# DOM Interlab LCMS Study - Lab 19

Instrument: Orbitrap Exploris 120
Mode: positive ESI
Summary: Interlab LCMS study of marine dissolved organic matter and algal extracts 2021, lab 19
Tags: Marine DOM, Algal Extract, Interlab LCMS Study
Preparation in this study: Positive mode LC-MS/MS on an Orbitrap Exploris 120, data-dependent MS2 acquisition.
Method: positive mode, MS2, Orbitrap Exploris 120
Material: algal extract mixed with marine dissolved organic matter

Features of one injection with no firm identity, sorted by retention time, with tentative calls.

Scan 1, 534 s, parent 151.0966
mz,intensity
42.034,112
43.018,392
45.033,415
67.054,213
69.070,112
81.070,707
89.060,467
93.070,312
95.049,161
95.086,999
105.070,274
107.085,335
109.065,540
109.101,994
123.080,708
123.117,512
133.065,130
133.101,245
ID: Likely formula C6H14O4 ([M+H]+, ion C6H15O4+).

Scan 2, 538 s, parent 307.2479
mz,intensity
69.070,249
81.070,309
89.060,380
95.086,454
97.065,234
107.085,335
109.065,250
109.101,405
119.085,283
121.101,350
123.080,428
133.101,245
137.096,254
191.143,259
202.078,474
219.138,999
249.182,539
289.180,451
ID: Likely formula C16H34O5 ([M+H]+, ion C16H35O5+). A better scan would help confirm this. Confidence 0.92.
Annotated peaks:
  191.143 C13H19O+
  133.101 C10H13+
  119.085 C9H11+
  109.101 C8H13+
  109.065 C7H9O+
  107.085 C8H11+
  97.065 C6H9O+
  95.086 C7H11+
  89.060 C4H9O2+
  81.070 C6H9+
  69.070 C5H9+
Structure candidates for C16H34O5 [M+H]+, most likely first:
  CCCCCCCCOCCOCCOCCOCCO 12%
  not listed 88%

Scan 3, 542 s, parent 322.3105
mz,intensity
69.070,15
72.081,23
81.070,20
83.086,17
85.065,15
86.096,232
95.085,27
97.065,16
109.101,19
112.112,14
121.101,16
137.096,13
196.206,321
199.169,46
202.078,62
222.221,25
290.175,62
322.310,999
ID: Best ion formula, uncertain: C21H40NO+. Another ion of the same compound would help confirm this. Confidence 0.64.
Annotated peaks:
  322.310 C21H40NO+ (precursor)
  222.221 C15H28N+
  196.206 C13H26N+
  112.112 C7H14N+
  109.101 C8H13+
  97.065 C6H9O+
  95.085 C7H11+
  86.096 C5H12N+
  85.065 C5H9O+
  83.086 C6H11+
  81.070 C6H9+
  72.081 C4H10N+
  69.070 C5H9+

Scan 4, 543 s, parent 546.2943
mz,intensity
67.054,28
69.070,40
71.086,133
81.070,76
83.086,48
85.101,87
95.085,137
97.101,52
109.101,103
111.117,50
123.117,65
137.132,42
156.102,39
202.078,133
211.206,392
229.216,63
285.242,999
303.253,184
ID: A weak lead: SQMG 14:0, C23H44O11S, [M+NH4]+. Confidence 0.66.
Annotated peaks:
  303.253 C17H35O4+
  285.242 C17H33O3+
  229.216 C14H29O2+
  211.206 C14H27O+
  137.132 C10H17+
  123.117 C9H15+
  111.117 C8H15+
  109.101 C8H13+
  97.101 C7H13+
  95.085 C7H11+
  85.101 C6H13+
  83.086 C6H11+
  81.070 C6H9+
  71.086 C5H11+
  69.070 C5H9+

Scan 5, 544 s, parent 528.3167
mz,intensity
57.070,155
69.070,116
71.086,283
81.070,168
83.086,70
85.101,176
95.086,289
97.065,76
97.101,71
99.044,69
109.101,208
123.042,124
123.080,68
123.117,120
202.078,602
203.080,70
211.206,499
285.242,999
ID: Low-mass fragments fit 123.117 C9H15+, 109.101 C8H13+, 99.044 C5H7O2+, 97.101 C7H13+, 97.065 C6H9O+, 95.086 C7H11+, 85.101 C6H13+, 83.086 C6H11+, 81.070 C6H9+, 71.086 C5H11+, 69.070 C5H9+, 57.070 C4H9+.

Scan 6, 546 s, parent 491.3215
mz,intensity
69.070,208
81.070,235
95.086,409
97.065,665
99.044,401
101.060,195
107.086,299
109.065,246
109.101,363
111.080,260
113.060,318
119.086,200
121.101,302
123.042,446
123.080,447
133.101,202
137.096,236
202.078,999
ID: Low-mass fragments fit 133.101 C10H13+, 119.086 C9H11+, 113.060 C6H9O2+, 111.080 C7H11O+, 109.101 C8H13+, 109.065 C7H9O+, 107.086 C8H11+, 101.060 C5H9O2+, 99.044 C5H7O2+, 97.065 C6H9O+, 95.086 C7H11+, 81.070 C6H9+, 69.070 C5H9+.

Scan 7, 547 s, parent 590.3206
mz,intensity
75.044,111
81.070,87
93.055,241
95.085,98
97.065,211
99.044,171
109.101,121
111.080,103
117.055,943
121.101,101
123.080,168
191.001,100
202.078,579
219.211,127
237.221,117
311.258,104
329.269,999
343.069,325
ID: Likely formula C25H48O12S ([M+NH4]+, ion C25H52NO12S+). Confidence 0.88.
Annotated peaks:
  329.269 C19H37O4+
  311.258 C19H35O3+
  237.221 C16H29O+
  219.211 C16H27+
  191.001 C6H7O5S+
  117.055 C5H9O3+
  111.080 C7H11O+
  109.101 C8H13+
  99.044 C5H7O2+
  97.065 C6H9O+
  95.085 C7H11+
  93.055 C3H9O3+
  81.070 C6H9+
  75.044 C3H7O2+

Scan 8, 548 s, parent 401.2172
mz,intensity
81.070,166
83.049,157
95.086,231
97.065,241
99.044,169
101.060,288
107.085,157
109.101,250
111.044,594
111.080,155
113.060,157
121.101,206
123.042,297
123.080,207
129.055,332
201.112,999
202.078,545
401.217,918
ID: Best ion formula, uncertain: C20H33O8+. Confidence 0.72.
Annotated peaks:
  401.217 C20H33O8+ (precursor)
  201.112 C10H17O4+
  129.055 C6H9O3+
  113.060 C6H9O2+
  111.080 C7H11O+
  111.044 C6H7O2+
  109.101 C8H13+
  107.085 C8H11+
  101.060 C5H9O2+
  99.044 C5H7O2+
  97.065 C6H9O+
  95.086 C7H11+
  83.049 C5H7O+
  81.070 C6H9+

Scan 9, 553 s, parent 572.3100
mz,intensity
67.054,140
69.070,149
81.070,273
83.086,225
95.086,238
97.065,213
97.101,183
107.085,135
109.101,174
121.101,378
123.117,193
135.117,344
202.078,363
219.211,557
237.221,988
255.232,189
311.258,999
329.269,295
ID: Probably SQMG 16:1, C25H46O11S, as [M+NH4]+. Confidence 0.77.
Annotated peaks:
  329.269 C19H37O4+
  311.258 C19H35O3+
  255.232 C16H31O2+
  237.221 C16H29O+
  219.211 C16H27+
  135.117 C10H15+
  123.117 C9H15+
  109.101 C8H13+
  107.085 C8H11+
  97.101 C7H13+
  97.065 C6H9O+
  95.086 C7H11+
  83.086 C6H11+
  81.070 C6H9+
  69.070 C5H9+
  67.054 C5H7+

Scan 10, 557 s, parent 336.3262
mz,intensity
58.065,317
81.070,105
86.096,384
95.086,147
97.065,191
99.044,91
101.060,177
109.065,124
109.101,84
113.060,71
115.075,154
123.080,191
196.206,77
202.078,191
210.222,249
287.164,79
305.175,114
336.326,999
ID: Tentative formulas, best first: C22H42NO+, score 0.24. Low-mass fragments fit 115.075 C6H11O2+, 113.060 C6H9O2+, 109.101 C8H13+, 109.065 C7H9O+, 101.060 C5H9O2+, 99.044 C5H7O2+, 97.065 C6H9O+, 95.086 C7H11+, 86.096 C5H12N+, 81.070 C6H9+, 58.065 C3H8N+.

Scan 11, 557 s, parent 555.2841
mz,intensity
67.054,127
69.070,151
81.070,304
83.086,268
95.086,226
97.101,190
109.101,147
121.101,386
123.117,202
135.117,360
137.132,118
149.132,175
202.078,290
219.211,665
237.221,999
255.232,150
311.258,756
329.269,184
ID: Likely formula C25H46O11S ([M+H]+, ion C25H47O11S+). Likely class: Glycerolipids. Confidence 0.87.
Annotated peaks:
  329.269 C19H37O4+
  311.258 C19H35O3+
  255.232 C16H31O2+
  237.221 C16H29O+
  219.211 C16H27+
  149.132 C11H17+
  137.132 C10H17+
  135.117 C10H15+
  123.117 C9H15+
  109.101 C8H13+
  97.101 C7H13+
  95.086 C7H11+
  83.086 C6H11+
  81.070 C6H9+
  69.070 C5H9+
  67.054 C5H7+

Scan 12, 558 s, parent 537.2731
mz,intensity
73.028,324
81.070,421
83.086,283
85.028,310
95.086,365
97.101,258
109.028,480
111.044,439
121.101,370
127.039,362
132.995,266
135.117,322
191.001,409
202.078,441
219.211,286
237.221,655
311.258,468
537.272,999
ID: Best ion formula, uncertain: C25H45O10S+. Another ion of the same compound would help confirm this. Confidence 0.89.
Annotated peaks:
  537.272 C25H45O10S+ (precursor)
  311.258 C19H35O3+
  237.221 C16H29O+
  219.211 C16H27+
  191.001 C6H7O5S+
  135.117 C10H15+
  132.995 C4H5O3S+
  127.039 C6H7O3+
  111.044 C6H7O2+
  109.028 C6H5O2+
  97.101 C7H13+
  95.086 C7H11+
  85.028 C4H5O2+
  83.086 C6H11+
  81.070 C6H9+
  73.028 C3H5O2+

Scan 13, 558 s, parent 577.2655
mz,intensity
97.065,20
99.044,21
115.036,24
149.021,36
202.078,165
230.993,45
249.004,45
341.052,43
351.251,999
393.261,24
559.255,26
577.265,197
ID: Likely formula C25H46O11S ([M+Na]+, ion C25H46NaO11S+). Likely class: Glycerolipids. Confidence 0.96.
Annotated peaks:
  577.265 C25H46NaO11S+ (precursor)
  351.251 C19H36NaO4+
  341.052 C9H18NaO10S+
  249.004 C6H10NaO7S+

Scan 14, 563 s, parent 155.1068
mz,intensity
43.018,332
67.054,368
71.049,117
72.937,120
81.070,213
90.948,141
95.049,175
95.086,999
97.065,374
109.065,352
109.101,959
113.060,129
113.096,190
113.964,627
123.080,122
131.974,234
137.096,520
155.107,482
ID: Likely formula C9H14O2 ([M+H]+, ion C9H15O2+). Confidence 0.85.
Annotated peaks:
  155.107 C9H15O2+ (precursor)
  113.096 C7H13O+ (loss of C2H2O)
  113.060 C6H9O2+ (loss of C3H6)
  109.101 C8H13+ (loss of CH2O2)
  109.065 C7H9O+ (loss of C2H6O)
  97.065 C6H9O+ (loss of C3H6O)
  95.086 C7H11+ (loss of C2H4O2)
  95.049 C6H7O+ (loss of C3H8O)
  81.070 C6H9+ (loss of C3H6O2)
  71.049 C4H7O+ (loss of C5H8O)
  67.054 C5H7+ (loss of C4H8O2)
  43.018 C2H3O+
Structure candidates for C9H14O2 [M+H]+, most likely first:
  5-pentyl-3H-furan-2-one, CCCCCC1=CCC(=O)O1 12%
  2-(3-methylcyclohexen-1-yl)acetic acid, CC1C=C(CC(=O)O)CCC1 3%
  not listed 85%

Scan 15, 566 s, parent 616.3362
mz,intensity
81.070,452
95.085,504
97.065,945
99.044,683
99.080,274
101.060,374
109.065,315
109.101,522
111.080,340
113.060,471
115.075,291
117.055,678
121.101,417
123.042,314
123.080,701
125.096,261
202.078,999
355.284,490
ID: Best ion formula, uncertain: C27H54NO12S+. Another ion of the same compound would help confirm this. Confidence 0.53.
Annotated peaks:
  355.284 C21H39O4+
  125.096 C8H13O+
  117.055 C5H9O3+
  115.075 C6H11O2+
  113.060 C6H9O2+
  111.080 C7H11O+
  109.101 C8H13+
  109.065 C7H9O+
  101.060 C5H9O2+
  99.080 C6H11O+
  99.044 C5H7O2+
  97.065 C6H9O+
  95.085 C7H11+
  81.070 C6H9+

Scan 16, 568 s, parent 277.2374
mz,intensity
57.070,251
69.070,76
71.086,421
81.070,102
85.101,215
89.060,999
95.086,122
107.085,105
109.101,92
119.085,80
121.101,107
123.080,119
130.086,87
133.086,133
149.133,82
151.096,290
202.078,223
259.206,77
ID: [M+H]+ of C15H32O4; best candidate, uncertain: 2-[2-(2-nonoxyethoxy)ethoxy]ethanol, CCCCCCCCCOCCOCCOCCO. Likely class: Organooxygen compounds. Confidence 0.56.
Annotated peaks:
  151.096 C6H15O4+
  149.133 C11H17+
  119.085 C9H11+
  109.101 C8H13+
  107.085 C8H11+
  95.086 C7H11+
  85.101 C6H13+
  81.070 C6H9+
  71.086 C5H11+
  69.070 C5H9+
  57.070 C4H9+
Structure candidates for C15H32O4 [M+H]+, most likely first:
  2-[2-(2-nonoxyethoxy)ethoxy]ethanol, CCCCCCCCCOCCOCCOCCO 56%
  not listed 44%

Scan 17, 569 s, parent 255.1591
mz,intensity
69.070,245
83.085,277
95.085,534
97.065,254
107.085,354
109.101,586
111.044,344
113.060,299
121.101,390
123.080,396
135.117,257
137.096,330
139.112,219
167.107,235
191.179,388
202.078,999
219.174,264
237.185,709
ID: Likely formula C14H22O4 ([M+H]+, ion C14H23O4+). Confidence 0.86.
Annotated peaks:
  167.107 C10H15O2+ (loss of C4H8O2)
  139.112 C9H15O+
  135.117 C10H15+
  113.060 C6H9O2+
  111.044 C6H7O2+
  109.101 C8H13+
  107.085 C8H11+
  97.065 C6H9O+
  95.085 C7H11+
  83.085 C6H11+
  69.070 C5H9+

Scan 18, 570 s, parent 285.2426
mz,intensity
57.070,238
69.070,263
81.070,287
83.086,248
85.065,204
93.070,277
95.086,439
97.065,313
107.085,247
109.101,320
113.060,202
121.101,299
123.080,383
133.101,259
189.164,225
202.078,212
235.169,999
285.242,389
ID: Best ion formula, uncertain: C17H33O3+. Confidence 0.88.
Annotated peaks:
  285.242 C17H33O3+ (precursor)
  189.164 C14H21+ (loss of C3H12O3)
  133.101 C10H13+
  113.060 C6H9O2+
  109.101 C8H13+
  107.085 C8H11+
  97.065 C6H9O+
  95.086 C7H11+
  93.070 C7H9+
  85.065 C5H9O+
  83.086 C6H11+
  81.070 C6H9+
  69.070 C5H9+
  57.070 C4H9+

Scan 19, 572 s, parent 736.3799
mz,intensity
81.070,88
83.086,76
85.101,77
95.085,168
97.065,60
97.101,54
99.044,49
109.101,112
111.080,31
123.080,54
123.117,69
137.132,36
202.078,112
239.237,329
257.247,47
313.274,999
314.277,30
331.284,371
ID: Tentative formulas, best first: C40H54N3O10+, score 0.11. Low-mass fragments fit 123.117 C9H15+, 109.101 C8H13+, 97.101 C7H13+, 97.065 C6H9O+, 95.085 C7H11+, 85.101 C6H13+, 83.086 C6H11+, 81.070 C6H9+.

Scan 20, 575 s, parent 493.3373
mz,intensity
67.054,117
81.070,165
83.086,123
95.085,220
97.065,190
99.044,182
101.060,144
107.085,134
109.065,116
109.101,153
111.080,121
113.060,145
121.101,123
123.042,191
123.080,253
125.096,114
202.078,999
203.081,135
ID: Low-mass fragments fit 125.096 C8H13O+, 113.060 C6H9O2+, 111.080 C7H11O+, 109.101 C8H13+, 109.065 C7H9O+, 107.085 C8H11+, 101.060 C5H9O2+, 99.044 C5H7O2+, 97.065 C6H9O+, 95.085 C7H11+, 83.086 C6H11+, 81.070 C6H9+, 67.054 C5H7+.

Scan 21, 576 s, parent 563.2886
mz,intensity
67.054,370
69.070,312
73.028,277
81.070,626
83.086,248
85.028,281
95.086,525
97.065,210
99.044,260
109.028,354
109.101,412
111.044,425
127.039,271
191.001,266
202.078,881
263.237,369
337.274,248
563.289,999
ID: Tentative formulas, best first: C27H47O10S+, score 0.81. If right, neutral C27H46O10S, [M+H]+. Assuming C27H47O10S+: peaks explained: 337.274 C21H37O3+, 263.237 C18H31O+, 191.001 C6H7O5S+, 127.039 C6H7O3+, 111.044 C6H7O2+, 109.101 C8H13+, 109.028 C6H5O2+, 99.044 C5H7O2+, 97.065 C6H9O+, 95.086 C7H11+, 85.028 C4H5O2+, 83.086 C6H11+, 81.070 C6H9+, 73.028 C3H5O2+, 69.070 C5H9+, 67.054 C5H7+.

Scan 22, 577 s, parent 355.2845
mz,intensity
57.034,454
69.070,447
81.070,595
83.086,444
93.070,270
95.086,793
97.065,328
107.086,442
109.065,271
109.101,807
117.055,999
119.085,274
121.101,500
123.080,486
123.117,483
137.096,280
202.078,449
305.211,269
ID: Likely formula C21H38O4 ([M+H]+, ion C21H39O4+). Confidence 0.74.
Annotated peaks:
  123.117 C9H15+
  119.085 C9H11+
  117.055 C5H9O3+
  109.101 C8H13+
  109.065 C7H9O+
  107.086 C8H11+
  97.065 C6H9O+
  95.086 C7H11+
  93.070 C7H9+
  83.086 C6H11+
  81.070 C6H9+
  69.070 C5H9+
  57.034 C3H5O+

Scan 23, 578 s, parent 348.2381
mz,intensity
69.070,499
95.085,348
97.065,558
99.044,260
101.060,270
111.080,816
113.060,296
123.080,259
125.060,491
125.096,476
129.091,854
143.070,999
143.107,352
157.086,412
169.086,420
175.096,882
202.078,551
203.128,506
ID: Likely formula C17H30O6 ([M+NH4]+, ion C17H34NO6+). Confidence 0.70.
Annotated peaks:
  203.128 C10H19O4+
  175.096 C8H15O4+
  169.086 C9H13O3+
  157.086 C8H13O3+
  143.107 C8H15O2+
  143.070 C7H11O3+
  129.091 C7H13O2+
  125.096 C8H13O+
  125.060 C7H9O2+
  113.060 C6H9O2+
  111.080 C7H11O+
  101.060 C5H9O2+
  99.044 C5H7O2+
  97.065 C6H9O+
  95.085 C7H11+
  69.070 C5H9+

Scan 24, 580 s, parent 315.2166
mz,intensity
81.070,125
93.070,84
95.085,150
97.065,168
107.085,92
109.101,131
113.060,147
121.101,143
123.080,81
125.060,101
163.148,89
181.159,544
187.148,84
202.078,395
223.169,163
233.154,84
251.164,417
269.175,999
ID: Likely formula C17H30O5 ([M+H]+, ion C17H31O5+). Confidence 0.82.
Annotated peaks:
  269.175 C15H25O4+ (loss of C2H6O)
  251.164 C15H23O3+ (loss of C2H8O2)
  233.154 C15H21O2+ (loss of C2H10O3)
  223.169 C14H23O2+ (loss of C3H8O3)
  187.148 C14H19+
  181.159 C12H21O+
  163.148 C12H19+
  125.060 C7H9O2+
  113.060 C6H9O2+
  109.101 C8H13+
  107.085 C8H11+
  97.065 C6H9O+
  95.085 C7H11+
  93.070 C7H9+
  81.070 C6H9+

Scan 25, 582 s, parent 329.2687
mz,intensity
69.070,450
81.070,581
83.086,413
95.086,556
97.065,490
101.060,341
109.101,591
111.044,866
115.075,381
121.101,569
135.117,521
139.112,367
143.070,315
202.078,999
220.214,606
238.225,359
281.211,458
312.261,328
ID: Likely formula C19H36O4 ([M+H]+, ion C19H37O4+). Confidence 0.96.
Annotated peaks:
  281.211 C17H29O3+ (loss of C2H8O)
  143.070 C7H11O3+
  139.112 C9H15O+
  135.117 C10H15+
  115.075 C6H11O2+
  111.044 C6H7O2+
  109.101 C8H13+
  101.060 C5H9O2+
  97.065 C6H9O+
  95.086 C7H11+
  83.086 C6H11+
  81.070 C6H9+
  69.070 C5H9+
